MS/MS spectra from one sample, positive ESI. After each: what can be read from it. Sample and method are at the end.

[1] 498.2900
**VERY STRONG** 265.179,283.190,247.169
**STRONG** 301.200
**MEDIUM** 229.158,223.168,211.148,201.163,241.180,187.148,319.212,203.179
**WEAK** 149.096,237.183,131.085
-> C22H44NO11+; most likely C22H40O11 as [M+NH4]+. No structure assigned. Estimated probability 0.72. RT = 4.7 min.
Peak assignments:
- 149.096 C10H13O+
- 187.148 C14H19+
- 201.163 C15H21+
- 203.179 C15H23+
- 211.148 C16H19+
- 229.158 C16H21O+
- 241.180 C14H25O3+
- 247.169 C16H23O2+
- 265.179 C16H25O3+
- 301.200 C16H29O5+
- 319.212 C16H31O6+

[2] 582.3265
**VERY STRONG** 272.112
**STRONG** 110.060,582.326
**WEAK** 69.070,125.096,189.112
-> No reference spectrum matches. Ranked ion formulas (unconfirmed): C30H48NO10+, score 0.61. Fragments with one fitting formula: 110.060 C6H8NO+. RT = 4.7 min

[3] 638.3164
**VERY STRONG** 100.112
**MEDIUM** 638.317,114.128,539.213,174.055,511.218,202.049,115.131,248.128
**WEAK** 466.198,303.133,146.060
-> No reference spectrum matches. Formula: undetermined. Fragments with one fitting formula: 114.128 C7H16N+, 100.112 C6H14N+. RT = 4.7 min

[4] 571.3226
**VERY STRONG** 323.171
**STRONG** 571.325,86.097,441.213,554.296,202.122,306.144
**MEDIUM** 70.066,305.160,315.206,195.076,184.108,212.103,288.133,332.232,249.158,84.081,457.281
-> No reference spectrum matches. Formula: undetermined. Precursor loses NH3 to 554.296. Fragments with one fitting formula: 86.097 C5H12N+, 84.081 C5H10N+, 70.066 C4H8N+. Commonly read as 86.097 (leucine or isoleucine immonium), 70.066 (proline immonium), though other structures fit. RT = 4.8 min

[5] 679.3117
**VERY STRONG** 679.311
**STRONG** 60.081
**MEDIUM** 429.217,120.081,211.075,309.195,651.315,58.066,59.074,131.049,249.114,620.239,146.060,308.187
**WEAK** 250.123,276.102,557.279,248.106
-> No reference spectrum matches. Formula: undetermined. Precursor loses CO to 651.315, C3H9N to 620.239. Fragments with one fitting formula: 120.081 C8H10N+, 60.081 C3H10N+, 58.066 C3H8N+. Commonly read as 120.081 (phenylalanine immonium), though other structures fit. RT = 4.8 min

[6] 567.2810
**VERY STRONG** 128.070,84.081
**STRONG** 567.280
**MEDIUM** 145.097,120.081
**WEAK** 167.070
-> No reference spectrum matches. Formula: undetermined. Fragments with one fitting formula: 145.097 C6H13N2O2+, 120.081 C8H10N+, 84.081 C5H10N+. Commonly read as 84.081 (lysine or pipecolate immonium), though other structures fit. RT = 4.8 min

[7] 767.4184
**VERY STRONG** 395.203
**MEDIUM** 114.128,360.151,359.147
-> Tentative composition C38H64NaO14+. This ion alone may not settle the call. Estimated probability 0.83. RT = 4.8 min.
Peak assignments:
- 360.151 C27H20O+•
- 395.203 C19H32NaO7+

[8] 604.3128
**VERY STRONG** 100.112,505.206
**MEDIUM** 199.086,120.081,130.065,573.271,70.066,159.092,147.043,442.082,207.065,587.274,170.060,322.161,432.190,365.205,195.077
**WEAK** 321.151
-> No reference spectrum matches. Formula: undetermined. Fragments with one fitting formula: 159.092 C10H11N2+, 130.065 C9H8N+, 120.081 C8H10N+, 100.112 C6H14N+, 70.066 C4H8N+. RT = 4.8 min

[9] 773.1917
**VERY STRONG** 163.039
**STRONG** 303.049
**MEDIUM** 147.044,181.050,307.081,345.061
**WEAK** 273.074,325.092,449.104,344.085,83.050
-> C36H37O19+; most likely C36H36O19 as [M+H]+. No structure assigned. Class: Flavonoids. Estimated probability 0.93. RT = 4.8 min.
Peak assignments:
- 147.044 C9H7O2+
- 163.039 C9H7O3+
- 181.050 C9H9O4+
- 303.049 C15H11O7+
- 307.081 C15H15O7+
- 325.092 C15H17O8+
- 345.061 C17H13O8+
Ranked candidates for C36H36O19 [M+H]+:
- CC1OC(OCC2OC(Oc3c(-c4ccc(O)c(O)c4)oc4cc(O)cc(O)c4c3=O)C(O)C(O)C2OC(=O)C=Cc2ccc(O)c(O)c2)C(O)C(O)C1O (in silico) 0.04
- CC1OC(Oc2c(-c3ccc(O)c(O)c3)oc3cc(O)cc(O)c3c2=O)C(OC2OC(COC(=O)C=Cc3ccc(O)c(O)c3)C(O)C(O)C2O)C(O)C1O 0.03
- CC1OC(Oc2cc(O)c3c(=O)c(OC4OC(COC(=O)C=Cc5ccc(O)c(O)c5)C(O)C(O)C4O)c(-c4ccc(O)c(O)c4)oc3c2)C(O)C(O)C1O 0.03
- not listed 0.90

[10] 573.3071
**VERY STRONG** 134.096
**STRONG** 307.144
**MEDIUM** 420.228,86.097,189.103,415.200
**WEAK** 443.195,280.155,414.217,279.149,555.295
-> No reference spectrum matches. Ranked ion formulas (unconfirmed): C33H41N4O5+, score 0.13. Fragments with one fitting formula: 134.096 C9H12N+, 86.097 C5H12N+. RT = 4.8 min

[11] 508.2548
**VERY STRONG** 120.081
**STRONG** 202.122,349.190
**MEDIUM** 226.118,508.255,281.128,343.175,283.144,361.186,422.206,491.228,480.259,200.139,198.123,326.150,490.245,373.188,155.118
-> C27H34N5O5+; most likely C27H33N5O5 as [M+H]+. No structure assigned. Class: Carboxylic acids and derivatives. Estimated probability 0.83. RT = 4.8 min.
Peak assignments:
- 120.081 C8H10N+
- 155.118 C8H15N2O+
- 198.123 C9H16N3O2+
- 200.139 C9H18N3O2+
- 202.122 C13H16NO+
- 226.118 C10H16N3O3+
- 281.128 C17H17N2O2+
- 283.144 C17H19N2O2+
- 326.150 C18H20N3O3+
- 343.175 C18H23N4O3+
- 349.190 C22H25N2O2+
- 361.186 C18H25N4O4+
- 373.188 C19H25N4O4+
- 480.259 C26H34N5O4+ (loss of CO)
- 490.245 C27H32N5O4+ (loss of H2O)
- 491.228 C27H31N4O5+ (loss of NH3)
- 508.255 C27H34N5O5+ (precursor)

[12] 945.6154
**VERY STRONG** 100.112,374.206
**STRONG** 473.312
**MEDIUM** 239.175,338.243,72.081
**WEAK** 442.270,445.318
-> C52H81N8O8+; most likely C26H40N4O4 as [2M+H]+. No structure assigned. This ion alone may not settle the call. Estimated probability 0.78. RT = 4.9 min.
Peak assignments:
- 72.081 C4H10N+
- 100.112 C6H14N+
- 239.175 C13H23N2O2+
- 338.243 C18H32N3O3+

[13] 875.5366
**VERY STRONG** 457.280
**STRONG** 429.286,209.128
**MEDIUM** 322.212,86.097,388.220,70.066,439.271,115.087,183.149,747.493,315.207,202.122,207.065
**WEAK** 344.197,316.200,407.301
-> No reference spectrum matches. Formula: undetermined. Fragments with one fitting formula: 115.087 C5H11N2O+, 86.097 C5H12N+, 70.066 C4H8N+. Commonly read as 86.097 (leucine or isoleucine immonium), though other structures fit. RT = 4.9 min

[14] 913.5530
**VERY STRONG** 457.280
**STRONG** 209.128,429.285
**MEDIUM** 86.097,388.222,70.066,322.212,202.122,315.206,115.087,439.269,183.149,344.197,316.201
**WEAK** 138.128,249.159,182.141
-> C50H73N8O8+; most likely C25H36N4O4 as [2M+H]+. No structure assigned. This ion alone may not settle the call. Estimated probability 0.77. RT = 4.9 min.
Peak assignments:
- 70.066 C4H8N+
- 86.097 C5H12N+
- 115.087 C5H11N2O+
- 183.149 C10H19N2O+
- 202.122 C13H16NO+
- 209.128 C11H17N2O2+
- 316.201 C18H26N3O2+
- 344.197 C19H26N3O3+

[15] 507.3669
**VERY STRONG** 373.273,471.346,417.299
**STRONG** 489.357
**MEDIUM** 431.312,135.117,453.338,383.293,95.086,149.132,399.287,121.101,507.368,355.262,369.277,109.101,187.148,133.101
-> C30H51O6+; most likely C30H50O6 as [M+H]+. No structure assigned. Estimated probability 0.81. RT = 4.9 min.
Peak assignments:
- 95.086 C7H11+
- 109.101 C8H13+
- 121.101 C9H13+
- 133.101 C10H13+
- 135.117 C10H15+
- 149.132 C11H17+
- 187.148 C14H19+
- 373.273 C24H37O3+
- 417.299 C26H41O4+ (loss of C4H10O2)
- 453.338 C30H45O3+ (loss of 3 H2O)
- 471.346 C30H47O4+ (loss of 2 H2O)
- 489.357 C30H49O5+ (loss of H2O)
- 507.368 C30H51O6+ (precursor)

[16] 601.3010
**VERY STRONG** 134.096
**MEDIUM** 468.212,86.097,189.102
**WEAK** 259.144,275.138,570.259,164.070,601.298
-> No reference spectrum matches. Formula: undetermined. Fragments with one fitting formula: 134.096 C9H12N+, 86.097 C5H12N+. RT = 4.9 min

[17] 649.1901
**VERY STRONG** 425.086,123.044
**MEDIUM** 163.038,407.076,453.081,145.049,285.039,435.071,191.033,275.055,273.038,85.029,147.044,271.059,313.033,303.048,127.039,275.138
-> Tentative composition C34H33O13+. A better scan would help confirm this. Estimated probability 0.72. RT = 4.9 min.
Peak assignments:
- 85.029 C4H5O2+
- 123.044 C7H7O2+
- 127.039 C6H7O3+
- 145.049 C6H9O4+
- 147.044 C9H7O2+
- 163.038 C9H7O3+
- 191.033 C10H7O4+
- 271.059 C15H11O5+
- 273.038 C14H9O6+
- 275.055 C14H11O6+
- 285.039 C15H9O6+
- 313.033 C16H9O7+
- 407.076 C22H15O8+
- 425.086 C22H17O9+
- 435.071 C23H15O9+
- 453.081 C23H17O10+

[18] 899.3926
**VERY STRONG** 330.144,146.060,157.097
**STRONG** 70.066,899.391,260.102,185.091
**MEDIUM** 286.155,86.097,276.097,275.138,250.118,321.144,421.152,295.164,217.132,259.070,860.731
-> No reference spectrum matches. Formula: undetermined. Fragments with one fitting formula: 86.097 C5H12N+, 70.066 C4H8N+. Commonly read as 86.097 (leucine or isoleucine immonium), 70.066 (proline immonium), though other structures fit. RT = 5.0 min

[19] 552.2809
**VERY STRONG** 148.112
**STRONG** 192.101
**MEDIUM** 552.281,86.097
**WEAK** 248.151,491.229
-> Tentative composition C28H42NO10+. This ion alone may not settle the call. Estimated probability 0.69. RT = 5.0 min.
Peak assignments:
- 86.097 C5H12N+
- 148.112 C10H14N+
- 192.101 C11H14NO2+
- 552.281 C28H42NO10+ (precursor)

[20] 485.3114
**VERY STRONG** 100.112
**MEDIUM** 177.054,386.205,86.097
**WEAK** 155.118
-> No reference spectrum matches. Formula: undetermined. Fragments with one fitting formula: 100.112 C6H14N+, 86.097 C5H12N+. RT = 5.0 min

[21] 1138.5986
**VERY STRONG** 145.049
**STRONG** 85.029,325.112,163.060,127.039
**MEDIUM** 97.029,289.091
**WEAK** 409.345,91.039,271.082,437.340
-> [M+NH4]+ of C54H88O24; a weak lead is CC1(C)CCC2(C(=O)OC3OC(CO)C(O)C(O)C3O)C(O)CC3(C)C(=CCC4C5(C)CCC(OC6OC(CO)C(O)C(OC7OC(CO)C(O)C(OC8OC(CO)C(O)C(O)C8O)C7O)C6O)C(C)(C)C5CCC43C)C2C1 or something close to it. Estimated probability 0.52. RT = 5.0 min.
Peak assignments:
- 85.029 C4H5O2+
- 97.029 C5H5O2+
- 127.039 C6H7O3+
- 145.049 C6H9O4+
- 163.060 C6H11O5+
- 289.091 C12H17O8+
- 325.112 C12H21O10+
- 409.345 C29H45O+

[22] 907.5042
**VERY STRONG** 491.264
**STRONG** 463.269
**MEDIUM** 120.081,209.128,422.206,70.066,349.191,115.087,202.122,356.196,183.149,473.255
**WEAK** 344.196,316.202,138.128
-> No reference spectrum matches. Formula: undetermined. Fragments with one fitting formula: 120.081 C8H10N+, 115.087 C5H11N2O+, 70.066 C4H8N+. Commonly read as 120.081 (phenylalanine immonium), though other structures fit. RT = 5.0 min

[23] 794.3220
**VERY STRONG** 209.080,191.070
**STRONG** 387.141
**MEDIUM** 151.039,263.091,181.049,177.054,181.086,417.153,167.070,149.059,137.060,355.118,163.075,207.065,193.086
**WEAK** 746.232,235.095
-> [M+NH4]+ of C38H48O17; a weak lead is COc1cc(C(O)C(CO)Oc2c(OC)cc(C3OC(c4cc(OC)c(O)c(OC)c4)C4COCC34)cc2OC)ccc1OC1OC(CO)C(O)C(O)C1O or something close to it. Estimated probability 0.52. RT = 5.0 min.
Peak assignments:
- 137.060 C8H9O2+
- 149.059 C9H9O2+
- 151.039 C8H7O3+
- 163.075 C10H11O2+
- 167.070 C9H11O3+
- 177.054 C10H9O3+
- 181.049 C9H9O4+
- 181.086 C10H13O3+
- 191.070 C11H11O3+
- 193.086 C11H13O3+
- 207.065 C11H11O4+
- 209.080 C11H13O4+
- 263.091 C14H15O5+
- 355.118 C20H19O6+
- 417.153 C22H25O8+

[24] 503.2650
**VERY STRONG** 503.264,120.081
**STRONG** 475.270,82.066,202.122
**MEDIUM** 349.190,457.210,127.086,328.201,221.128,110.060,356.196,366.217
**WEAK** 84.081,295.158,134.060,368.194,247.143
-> C29H35N4O4+; most likely C29H34N4O4 as [M+H]+. No structure assigned. Class: Carboxylic acids and derivatives. Estimated probability 0.84. RT = 5.1 min.
Peak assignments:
- 82.066 C5H8N+
- 84.081 C5H10N+
- 110.060 C6H8NO+
- 120.081 C8H10N+
- 127.086 C6H11N2O+
- 134.060 C8H8NO+
- 202.122 C13H16NO+
- 221.128 C12H17N2O2+
- 328.201 C19H26N3O2+
- 349.190 C22H25N2O2+
- 356.196 C20H26N3O3+
- 366.217 C22H28N3O2+
- 475.270 C28H35N4O3+ (loss of CO)
- 503.264 C29H35N4O4+ (precursor)

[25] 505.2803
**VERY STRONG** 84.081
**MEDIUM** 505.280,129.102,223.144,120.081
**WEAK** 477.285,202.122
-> [M+H]+ of C29H36N4O4; a weak lead is Ceanothine B, CC(C)C1Oc2ccc(cc2)C=CNC(=O)C(Cc2ccccc2)NC(=O)C1NC(=O)C1CCCN1C or something close to it. Estimated probability 0.50. RT = 5.1 min.
Peak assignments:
- 84.081 C5H10N+
- 120.081 C8H10N+
- 129.102 C6H13N2O+
- 223.144 C12H19N2O2+
- 477.285 C28H37N4O3+ (loss of CO)
- 505.280 C29H37N4O4+ (precursor)
Ranked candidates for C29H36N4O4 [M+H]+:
- Ceanothine B, CC(C)C1Oc2ccc(cc2)C=CNC(=O)C(Cc2ccccc2)NC(=O)C1NC(=O)C1CCCN1C 0.50
- not listed 0.50

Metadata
Organism or sample type: Ceanothus americanus
Mass spectrometer: Orbitrap Fusion
Sample: material: leaf; setting: botanical garden, adult live plants
Title: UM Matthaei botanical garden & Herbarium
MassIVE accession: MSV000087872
